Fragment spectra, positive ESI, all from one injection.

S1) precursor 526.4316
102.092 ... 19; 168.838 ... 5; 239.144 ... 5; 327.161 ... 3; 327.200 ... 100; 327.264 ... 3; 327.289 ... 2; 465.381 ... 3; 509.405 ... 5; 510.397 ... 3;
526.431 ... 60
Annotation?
C27H60NO8+; most likely C27H56O8 as [M+NH4]+. No structure assigned. Class: Organooxygen compounds. This scan alone may not settle the call. Confidence 0.89. Elutes at 9.6 min.
Fragment ions: m/z 327.200 C14H31O8+; m/z 509.405 C27H57O8+ (NH3 lost); m/z 526.431 C27H60NO8+ precursor

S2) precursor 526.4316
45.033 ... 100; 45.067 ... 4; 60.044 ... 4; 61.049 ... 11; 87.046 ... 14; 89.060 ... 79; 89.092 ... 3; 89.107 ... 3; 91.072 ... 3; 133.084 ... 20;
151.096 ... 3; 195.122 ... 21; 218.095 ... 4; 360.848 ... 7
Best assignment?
Best ion formula, uncertain: C27H60NO8+. Class: Organooxygen compounds. Confidence 0.72. Elutes at 9.6 min.
Structure candidates for C27H56O8 [M+NH4]+, most likely first: CCCCCCCCCCCCCOCCOCCOCCOCCOCCOCCOCCO: 0.21; none of these: 0.79
Fragment ions: m/z 45.033 C2H5O+; m/z 195.122 C8H19O5+

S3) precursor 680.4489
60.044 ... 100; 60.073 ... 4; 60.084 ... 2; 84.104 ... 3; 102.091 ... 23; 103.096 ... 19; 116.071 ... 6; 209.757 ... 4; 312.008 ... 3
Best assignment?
A weak lead: PS 28:0, C34H66NO10P, [M+H]+. This scan alone may not settle the call. Confidence 0.67. Elutes at 9.6 min.
Fragment ions: m/z 60.044 C2H6NO+; m/z 102.091 C5H12NO+; m/z 116.071 C5H10NO2+

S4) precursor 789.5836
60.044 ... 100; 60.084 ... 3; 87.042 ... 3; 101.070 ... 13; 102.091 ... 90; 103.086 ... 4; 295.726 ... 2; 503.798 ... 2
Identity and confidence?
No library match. Formula: undetermined. Small ions: 101.070 C4H9N2O+, 60.044 C2H6NO+. Elutes at 9.6 min.

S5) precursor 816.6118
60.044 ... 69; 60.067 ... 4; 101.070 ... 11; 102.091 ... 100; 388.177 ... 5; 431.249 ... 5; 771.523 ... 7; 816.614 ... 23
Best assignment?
Best ion formula, uncertain: C45H87NO9P+. Confidence 0.51. Elutes at 9.5 min.
Fragment ions: m/z 60.044 C2H6NO+; m/z 102.091 C5H12NO+; m/z 816.614 C45H87NO9P+ precursor

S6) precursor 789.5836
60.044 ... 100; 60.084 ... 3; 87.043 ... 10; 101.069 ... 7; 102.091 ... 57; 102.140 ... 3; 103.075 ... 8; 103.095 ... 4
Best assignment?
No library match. Formula: undetermined. Small ions: 87.043 C4H7O2+, 60.044 C2H6NO+. Elutes at 9.5 min.

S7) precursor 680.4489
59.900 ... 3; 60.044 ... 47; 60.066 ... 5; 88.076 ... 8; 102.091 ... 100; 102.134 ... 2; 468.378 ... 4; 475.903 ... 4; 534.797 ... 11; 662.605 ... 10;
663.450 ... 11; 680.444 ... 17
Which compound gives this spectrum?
A weak lead: PS 28:0, C34H66NO10P, [M+H]+. This scan alone may not settle the call. Confidence 0.66. Elutes at 9.5 min.
Fragment ions: m/z 60.044 C2H6NO+; m/z 88.076 C4H10NO+; m/z 102.091 C5H12NO+; m/z 680.444 C34H67NO10P+ precursor

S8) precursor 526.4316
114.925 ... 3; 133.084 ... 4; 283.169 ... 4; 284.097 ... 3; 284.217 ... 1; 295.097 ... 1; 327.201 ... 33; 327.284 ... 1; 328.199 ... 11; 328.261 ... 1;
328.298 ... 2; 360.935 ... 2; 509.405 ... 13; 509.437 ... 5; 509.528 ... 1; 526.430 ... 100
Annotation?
C27H60NO8+; most likely C27H56O8 as [M+NH4]+. No structure assigned. This scan alone may not settle the call. Confidence 0.90. Elutes at 9.4 min.
Fragment ions: m/z 327.201 C14H31O8+; m/z 509.405 C27H57O8+ (NH3 lost); m/z 526.430 C27H60NO8+ precursor

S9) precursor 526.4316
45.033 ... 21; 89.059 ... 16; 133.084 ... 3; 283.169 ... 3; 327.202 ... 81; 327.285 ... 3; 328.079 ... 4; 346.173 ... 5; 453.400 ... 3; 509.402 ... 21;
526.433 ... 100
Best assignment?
C27H60NO8+; most likely C27H56O8 as [M+NH4]+. No structure assigned. Confidence 0.87. Elutes at 9.5 min.
Structure candidates for C27H56O8 [M+NH4]+, most likely first: CCCCCCCCCCCCCOCCOCCOCCOCCOCCOCCOCCO: 0.09; CCCCCCCCCCCC(C)OCCOCCOCCOCCOCCOCCOCCO (in silico): 0.03; none of these: 0.88
Fragment ions: m/z 45.033 C2H5O+; m/z 327.202 C14H31O8+; m/z 509.402 C27H57O8+ (NH3 lost); m/z 526.433 C27H60NO8+ precursor

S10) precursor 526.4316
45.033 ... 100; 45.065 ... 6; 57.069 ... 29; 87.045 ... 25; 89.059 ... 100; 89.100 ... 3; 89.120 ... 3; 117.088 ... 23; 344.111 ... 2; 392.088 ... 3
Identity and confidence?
Best ion formula, uncertain: C27H60NO8+. Class: Organooxygen compounds. Confidence 0.72. Elutes at 9.5 min.
Structure candidates for C27H56O8 [M+NH4]+, most likely first: CCCCCCCCCCCCCOCCOCCOCCOCCOCCOCCOCCO: 0.20; none of these: 0.80
Fragment ions: m/z 45.033 C2H5O+; m/z 57.069 C4H9+; m/z 87.045 C4H7O2+

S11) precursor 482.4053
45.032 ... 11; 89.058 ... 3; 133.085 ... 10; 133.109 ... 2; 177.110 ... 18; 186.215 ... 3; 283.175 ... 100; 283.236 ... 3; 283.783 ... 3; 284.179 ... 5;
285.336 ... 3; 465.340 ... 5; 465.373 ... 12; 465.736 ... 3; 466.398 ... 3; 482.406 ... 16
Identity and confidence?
The ion is C25H56NO7+. This scan alone may not settle the call. Confidence 0.93. Elutes at 9.5 min.
Structure candidates for C25H52O7 [M+NH4]+, most likely first: CCCCCCCCCCCCCOCCOCCOCCOCCOCCOCCO: 0.17; CCCCCCCCCCCC(C)OCCOCCOCCOCCOCCOCCO (in silico): 0.06; none of these: 0.77
Fragment ions: m/z 283.175 C12H27O7+; m/z 482.406 C25H56NO7+ precursor

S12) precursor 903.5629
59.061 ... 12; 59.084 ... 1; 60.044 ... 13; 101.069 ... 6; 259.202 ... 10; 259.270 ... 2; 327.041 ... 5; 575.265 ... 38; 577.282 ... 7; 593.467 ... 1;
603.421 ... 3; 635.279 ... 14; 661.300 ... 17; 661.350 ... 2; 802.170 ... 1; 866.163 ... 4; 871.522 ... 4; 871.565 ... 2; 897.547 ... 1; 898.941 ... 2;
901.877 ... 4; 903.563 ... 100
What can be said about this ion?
C55H75N4O7+; most likely C55H74N4O7 as [M+H]+. No structure assigned. Class: Tetrapyrroles and derivatives. This scan alone may not settle the call. Confidence 0.84. Elutes at 9.5 min.
Fragment ions: m/z 59.061 C2H7N2+; m/z 60.044 C2H6NO+; m/z 259.202 C13H27N2O3+; m/z 575.265 C35H35N4O4+; m/z 577.282 C35H37N4O4+; m/z 661.300 C39H41N4O6+; m/z 661.350 C43H49O6+; m/z 903.563 C55H75N4O7+ precursor

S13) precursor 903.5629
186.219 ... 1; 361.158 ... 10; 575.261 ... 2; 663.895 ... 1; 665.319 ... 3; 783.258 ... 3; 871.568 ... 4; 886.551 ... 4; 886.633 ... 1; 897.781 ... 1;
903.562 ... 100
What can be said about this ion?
C55H75N4O7+; most likely C55H74N4O7 as [M+H]+. No structure assigned. Class: Tetrapyrroles and derivatives. This scan alone may not settle the call. Confidence 0.83. Elutes at 9.5 min.
Fragment ions: m/z 361.158 C27H21O+; m/z 665.319 C40H45N2O7+; m/z 903.562 C55H75N4O7+ precursor

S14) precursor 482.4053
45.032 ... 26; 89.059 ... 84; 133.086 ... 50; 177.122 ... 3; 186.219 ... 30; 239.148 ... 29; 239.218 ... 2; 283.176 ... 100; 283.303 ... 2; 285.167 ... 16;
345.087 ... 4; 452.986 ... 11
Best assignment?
C25H56NO7+; most likely C25H52O7 as [M+NH4]+. No structure assigned. Confidence 0.83. Elutes at 9.5 min.
Structure candidates for C25H52O7 [M+NH4]+, most likely first: CCCCCCCCCCCCCOCCOCCOCCOCCOCCOCCO: 0.12; CCCCCCCCCCCC(C)OCCOCCOCCOCCOCCOCCO (in silico): 0.07; none of these: 0.81
Fragment ions: m/z 239.148 C10H23O6+; m/z 283.176 C12H27O7+

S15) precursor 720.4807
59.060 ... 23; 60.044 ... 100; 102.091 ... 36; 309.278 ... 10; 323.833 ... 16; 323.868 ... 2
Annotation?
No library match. Formula: undetermined. Small ions: 60.044 C2H6NO+, 59.060 C2H7N2+. Elutes at 9.4 min.

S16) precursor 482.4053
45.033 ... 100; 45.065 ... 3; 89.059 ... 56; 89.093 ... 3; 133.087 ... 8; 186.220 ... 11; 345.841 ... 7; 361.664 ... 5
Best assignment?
Best ion formula, uncertain: C25H56NO7+. Confidence 0.64. Elutes at 9.5 min.
Structure candidates for C25H52O7 [M+NH4]+, most likely first: CCCCCCCCCCCCCOCCOCCOCCOCCOCCOCCO: 0.48; none of these: 0.52
Fragment ions: m/z 45.033 C2H5O+; m/z 186.220 C12H28N+

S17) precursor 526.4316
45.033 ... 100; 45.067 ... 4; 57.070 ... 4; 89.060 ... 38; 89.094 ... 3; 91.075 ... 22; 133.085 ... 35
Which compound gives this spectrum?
C27H60NO8+; most likely C27H56O8 as [M+NH4]+. No structure assigned. Class: Organooxygen compounds. Confidence 0.71. Elutes at 9.4 min.
Structure candidates for C27H56O8 [M+NH4]+, most likely first: CCCCCCCCCCCCCOCCOCCOCCOCCOCCOCCOCCO: 0.21; none of these: 0.79
Fragment ions: m/z 45.033 C2H5O+; m/z 91.075 C4H11O2+

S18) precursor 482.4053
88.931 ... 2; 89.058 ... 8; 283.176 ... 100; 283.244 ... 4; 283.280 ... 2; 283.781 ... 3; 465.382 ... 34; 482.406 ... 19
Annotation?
The ion is C25H56NO7+. This scan alone may not settle the call. Confidence 0.94. Elutes at 9.5 min.
Structure candidates for C25H52O7 [M+NH4]+, most likely first: CCCCCCCCCCCCCOCCOCCOCCOCCOCCOCCO: 0.17; CCCCCCCCCCCC(C)OCCOCCOCCOCCOCCOCCO (in silico): 0.06; none of these: 0.77
Fragment ions: m/z 283.176 C12H27O7+; m/z 482.406 C25H56NO7+ precursor

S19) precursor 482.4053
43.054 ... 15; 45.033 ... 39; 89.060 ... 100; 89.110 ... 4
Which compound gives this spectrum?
C25H56NO7+; most likely C25H52O7 as [M+NH4]+. No structure assigned. This scan alone may not settle the call. Confidence 0.80. Elutes at 9.5 min.
Structure candidates for C25H52O7 [M+NH4]+, most likely first: CCCCCCCCCCCCCOCCOCCOCCOCCOCCOCCO: 0.09; CCCCCCCCCCCC(C)OCCOCCOCCOCCOCCOCCO (in silico): 0.05; none of these: 0.86
Fragment ions: m/z 43.054 C3H7+; m/z 45.033 C2H5O+

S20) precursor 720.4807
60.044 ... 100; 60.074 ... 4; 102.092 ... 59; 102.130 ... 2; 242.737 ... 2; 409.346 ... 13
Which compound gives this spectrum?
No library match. Candidate ion formulas, none certain: C37H71NO10P+ (score 0.20, explains 75%). Small ions: 102.092 C5H12NO+, 60.044 C2H6NO+. Elutes at 9.6 min.

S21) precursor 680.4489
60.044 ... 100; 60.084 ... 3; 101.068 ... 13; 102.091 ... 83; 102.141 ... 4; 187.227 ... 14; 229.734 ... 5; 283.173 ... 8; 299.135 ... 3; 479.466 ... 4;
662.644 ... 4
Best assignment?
A weak lead: PS 28:0, C34H66NO10P, [M+H]+. This scan alone may not settle the call. Confidence 0.67. Elutes at 9.5 min.
Fragment ions: m/z 60.044 C2H6NO+; m/z 102.091 C5H12NO+; m/z 283.173 C12H27O7+

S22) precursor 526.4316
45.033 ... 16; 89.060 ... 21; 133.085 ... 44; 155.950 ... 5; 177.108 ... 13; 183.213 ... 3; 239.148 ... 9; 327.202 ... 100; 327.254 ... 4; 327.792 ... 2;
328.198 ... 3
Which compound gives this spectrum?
C27H60NO8+; most likely C27H56O8 as [M+NH4]+. No structure assigned. Class: Organooxygen compounds. Confidence 0.88. Elutes at 9.5 min.
Fragment ions: m/z 45.033 C2H5O+; m/z 239.148 C10H23O6+; m/z 327.202 C14H31O8+

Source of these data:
Sample origin: Thapsia garganica
Preparation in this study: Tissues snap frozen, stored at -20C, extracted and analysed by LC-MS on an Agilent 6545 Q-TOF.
Study: Thapsia Chemical Defense
